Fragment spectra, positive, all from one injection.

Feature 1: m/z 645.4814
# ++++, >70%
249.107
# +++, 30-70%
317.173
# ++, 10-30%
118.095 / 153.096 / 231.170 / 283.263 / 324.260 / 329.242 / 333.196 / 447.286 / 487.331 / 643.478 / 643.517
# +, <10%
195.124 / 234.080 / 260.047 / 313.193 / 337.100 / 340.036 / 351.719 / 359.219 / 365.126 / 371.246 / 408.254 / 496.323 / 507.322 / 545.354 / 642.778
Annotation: Ranked ion formulas (unconfirmed): C38H65N2O6+, score 0.26. RT = 12.0 min

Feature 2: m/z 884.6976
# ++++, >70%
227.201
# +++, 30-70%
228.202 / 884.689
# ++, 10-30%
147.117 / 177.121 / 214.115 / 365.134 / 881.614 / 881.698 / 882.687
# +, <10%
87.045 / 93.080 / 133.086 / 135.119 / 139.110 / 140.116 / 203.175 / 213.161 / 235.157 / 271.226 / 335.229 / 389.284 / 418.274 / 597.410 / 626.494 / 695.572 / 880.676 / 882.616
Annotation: Fragments with one fitting formula: 147.117 C11H15+, 133.086 C6H13O3+. RT = 10.9 min

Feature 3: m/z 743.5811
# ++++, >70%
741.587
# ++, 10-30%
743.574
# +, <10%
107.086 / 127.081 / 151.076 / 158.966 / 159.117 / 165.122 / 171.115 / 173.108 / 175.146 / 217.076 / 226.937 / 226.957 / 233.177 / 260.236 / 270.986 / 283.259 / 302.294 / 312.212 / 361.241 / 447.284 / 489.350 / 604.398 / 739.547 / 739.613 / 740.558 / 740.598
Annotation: Fragments with one fitting formula: 165.122 C6H17N2O3+, 159.117 C12H15+, 151.076 C9H11O2+. RT = 12.3 min

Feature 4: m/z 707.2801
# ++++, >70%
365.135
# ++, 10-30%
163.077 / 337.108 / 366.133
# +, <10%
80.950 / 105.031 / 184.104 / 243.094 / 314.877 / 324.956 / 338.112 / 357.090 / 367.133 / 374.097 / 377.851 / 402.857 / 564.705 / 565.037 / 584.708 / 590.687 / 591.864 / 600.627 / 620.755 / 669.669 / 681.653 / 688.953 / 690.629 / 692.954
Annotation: Ion formula probably C40H44NaO10+. (p = 0.54). RT = 13.8 min.
Assigned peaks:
  105.031 = C5H6NaO+
  337.108 = C11H22NaO10+
  367.133 = C25H19O3+

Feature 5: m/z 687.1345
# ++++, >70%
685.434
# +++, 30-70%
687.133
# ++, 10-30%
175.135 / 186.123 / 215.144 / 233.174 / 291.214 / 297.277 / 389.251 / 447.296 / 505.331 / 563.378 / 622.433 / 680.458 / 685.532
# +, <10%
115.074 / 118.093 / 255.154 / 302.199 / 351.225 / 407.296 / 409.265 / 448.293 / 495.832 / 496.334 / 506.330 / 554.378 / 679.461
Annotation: Unknown. RT = 12.9 min

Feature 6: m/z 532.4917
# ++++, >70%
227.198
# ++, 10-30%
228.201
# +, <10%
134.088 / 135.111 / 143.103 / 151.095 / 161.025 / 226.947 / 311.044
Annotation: Ion formula C31H66NO5+; adduct and structure open. This scan alone may not settle the call. Some main peaks are unassigned, so the spectrum may be mixed. RT = 12.1 min

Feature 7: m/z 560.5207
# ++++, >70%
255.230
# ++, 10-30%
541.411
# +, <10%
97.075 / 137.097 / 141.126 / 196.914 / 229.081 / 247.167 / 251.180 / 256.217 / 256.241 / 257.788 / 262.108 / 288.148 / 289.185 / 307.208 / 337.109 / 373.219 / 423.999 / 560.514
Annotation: Ion C33H70NO5+, likely [M+NH4]+ of C33H66O5; structure open. This scan alone may not settle the call. (p = 0.71). RT = 12.7 min.
Assigned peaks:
  141.126 = C9H17O+
  255.230 = C16H31O2+

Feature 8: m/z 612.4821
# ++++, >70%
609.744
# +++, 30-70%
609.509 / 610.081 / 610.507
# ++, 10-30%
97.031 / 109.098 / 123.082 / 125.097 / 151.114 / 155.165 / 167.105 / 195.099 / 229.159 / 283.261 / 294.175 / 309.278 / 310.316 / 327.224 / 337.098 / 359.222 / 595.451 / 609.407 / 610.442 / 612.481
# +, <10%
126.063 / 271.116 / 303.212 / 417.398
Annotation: Ion formula probably C35H66NO7+. Some main peaks are unassigned, so the spectrum may be mixed. RT = 10.8 min

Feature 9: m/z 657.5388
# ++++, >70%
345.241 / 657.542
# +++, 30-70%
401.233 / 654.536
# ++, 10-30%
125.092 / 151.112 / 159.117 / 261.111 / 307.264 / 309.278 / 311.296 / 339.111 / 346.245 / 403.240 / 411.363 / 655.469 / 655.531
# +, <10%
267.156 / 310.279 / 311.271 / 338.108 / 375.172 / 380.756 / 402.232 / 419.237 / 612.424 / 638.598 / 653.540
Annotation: Fragments with one fitting formula: 159.117 C12H15+, 151.112 C10H15O+. RT = 10.6 min

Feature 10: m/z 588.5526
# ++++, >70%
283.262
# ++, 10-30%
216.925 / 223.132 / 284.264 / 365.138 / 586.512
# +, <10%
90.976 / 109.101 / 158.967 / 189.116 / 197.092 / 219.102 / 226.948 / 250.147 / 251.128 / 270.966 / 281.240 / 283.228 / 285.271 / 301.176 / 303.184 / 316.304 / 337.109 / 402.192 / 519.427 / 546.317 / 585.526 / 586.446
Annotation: Fragments with one fitting formula: 109.101 C8H13+. Ranked ion formulas (unconfirmed): C35H74NO5+, score 0.10. RT = 13.0 min

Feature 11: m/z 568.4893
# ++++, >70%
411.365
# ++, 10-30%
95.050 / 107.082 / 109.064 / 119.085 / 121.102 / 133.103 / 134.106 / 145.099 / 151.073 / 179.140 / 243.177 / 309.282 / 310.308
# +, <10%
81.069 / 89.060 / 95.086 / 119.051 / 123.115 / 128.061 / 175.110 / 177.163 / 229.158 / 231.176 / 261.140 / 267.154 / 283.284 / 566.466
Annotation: Fragments with one fitting formula: 119.085 C9H11+, 95.086 C7H11+, 89.060 C4H9O2+. RT = 11.2 min

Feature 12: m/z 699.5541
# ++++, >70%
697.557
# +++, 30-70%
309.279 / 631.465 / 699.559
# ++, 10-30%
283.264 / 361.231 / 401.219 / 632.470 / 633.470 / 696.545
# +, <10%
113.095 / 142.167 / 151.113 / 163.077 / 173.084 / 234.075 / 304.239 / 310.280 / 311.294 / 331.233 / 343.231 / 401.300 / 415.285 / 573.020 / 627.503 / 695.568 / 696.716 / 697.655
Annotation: Ion formula probably C44H75O6+. Some main peaks are unassigned, so the spectrum may be mixed. RT = 12.3 min

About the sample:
Sample origin: Homo sapiens
MS platform: maXis
Study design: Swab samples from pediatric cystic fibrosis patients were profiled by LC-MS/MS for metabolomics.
Method: maXis LC-MS/MS
Clinical group: pediatric cystic fibrosis
Project: Pediatric CF samples
